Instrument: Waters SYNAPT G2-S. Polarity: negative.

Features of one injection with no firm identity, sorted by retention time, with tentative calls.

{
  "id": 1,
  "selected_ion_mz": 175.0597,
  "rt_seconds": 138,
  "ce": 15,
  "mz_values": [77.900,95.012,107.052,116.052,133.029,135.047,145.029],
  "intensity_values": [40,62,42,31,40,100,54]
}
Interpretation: Composition C7H11O5-; not identified further. A better scan would help confirm this. Some main peaks are unassigned, so the spectrum may be mixed.

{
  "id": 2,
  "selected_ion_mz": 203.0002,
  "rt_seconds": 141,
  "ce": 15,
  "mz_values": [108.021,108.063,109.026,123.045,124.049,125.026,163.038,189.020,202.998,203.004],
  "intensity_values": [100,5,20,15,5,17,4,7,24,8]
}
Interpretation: Ion C7H7O5S-, likely [M-H]- of C7H8O5S; structure open. A better scan would help confirm this. Estimated probability 0.90.
Ranked candidates for C7H8O5S [M-H]-: 2-Methoxyphenol sulfate, COc1ccccc1OS(=O)(=O)O, p=14%; 3-Methoxyphenol sulfate, COc1cccc(OS(=O)(=O)O)c1, p=11%; not listed, p=75%

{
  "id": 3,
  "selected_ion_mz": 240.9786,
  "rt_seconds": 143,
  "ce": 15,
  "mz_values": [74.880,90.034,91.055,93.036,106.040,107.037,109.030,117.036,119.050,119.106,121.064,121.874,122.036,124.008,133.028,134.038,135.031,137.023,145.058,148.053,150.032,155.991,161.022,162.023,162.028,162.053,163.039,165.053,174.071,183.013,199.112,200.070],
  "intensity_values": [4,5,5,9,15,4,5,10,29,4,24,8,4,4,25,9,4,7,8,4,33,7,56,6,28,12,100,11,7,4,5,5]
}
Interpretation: Losses from the precursor: SO3 to 161.022. Composition C7H6NaO6S-; not identified further. Another ion of the same compound would help confirm this. Some main peaks are unassigned, so the spectrum may be mixed.

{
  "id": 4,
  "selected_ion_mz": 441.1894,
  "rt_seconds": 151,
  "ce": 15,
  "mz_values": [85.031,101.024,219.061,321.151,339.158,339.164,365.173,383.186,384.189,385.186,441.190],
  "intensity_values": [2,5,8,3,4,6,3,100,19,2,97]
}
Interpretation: Formula candidates: C21H33N2O4S2- 0.15. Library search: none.

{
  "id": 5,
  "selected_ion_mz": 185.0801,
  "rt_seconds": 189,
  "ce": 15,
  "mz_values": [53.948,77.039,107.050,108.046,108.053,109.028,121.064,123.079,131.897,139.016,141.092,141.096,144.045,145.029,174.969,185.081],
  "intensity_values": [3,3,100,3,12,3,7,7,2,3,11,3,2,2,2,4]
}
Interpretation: Losses from the precursor: CO2 to 141.092. Tentative composition C9H13O4-. The call may need more than this one scan. Estimated probability 0.59.

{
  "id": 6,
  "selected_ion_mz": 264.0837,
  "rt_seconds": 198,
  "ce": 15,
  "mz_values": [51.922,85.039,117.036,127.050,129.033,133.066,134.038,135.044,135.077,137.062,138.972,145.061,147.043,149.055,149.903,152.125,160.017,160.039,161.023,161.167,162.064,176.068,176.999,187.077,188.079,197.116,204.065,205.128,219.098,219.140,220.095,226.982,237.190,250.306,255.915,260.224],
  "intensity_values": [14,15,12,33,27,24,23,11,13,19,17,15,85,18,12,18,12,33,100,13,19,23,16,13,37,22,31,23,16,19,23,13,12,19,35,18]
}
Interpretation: Losses from the precursor: CO2 to 220.095. Formula: undetermined. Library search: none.

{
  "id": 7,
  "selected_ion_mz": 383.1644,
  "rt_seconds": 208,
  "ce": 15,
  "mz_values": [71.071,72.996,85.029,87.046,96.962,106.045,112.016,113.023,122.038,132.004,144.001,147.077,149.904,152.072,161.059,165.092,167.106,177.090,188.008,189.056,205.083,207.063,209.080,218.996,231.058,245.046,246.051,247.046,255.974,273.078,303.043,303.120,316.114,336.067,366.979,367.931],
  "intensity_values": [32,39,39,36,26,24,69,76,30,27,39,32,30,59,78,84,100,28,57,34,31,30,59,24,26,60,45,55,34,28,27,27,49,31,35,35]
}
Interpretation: Formula: undetermined. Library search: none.

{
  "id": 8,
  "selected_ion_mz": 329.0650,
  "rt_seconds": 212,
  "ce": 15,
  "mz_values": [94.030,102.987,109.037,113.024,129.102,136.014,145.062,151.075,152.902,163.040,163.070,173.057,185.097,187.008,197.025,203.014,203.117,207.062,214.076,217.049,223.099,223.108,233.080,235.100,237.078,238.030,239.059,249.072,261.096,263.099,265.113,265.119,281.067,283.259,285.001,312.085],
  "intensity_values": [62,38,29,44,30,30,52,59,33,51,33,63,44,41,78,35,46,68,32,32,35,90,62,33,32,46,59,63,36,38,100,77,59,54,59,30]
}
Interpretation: Losses from the precursor: C5H8O4 to 197.025. Formula: undetermined. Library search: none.
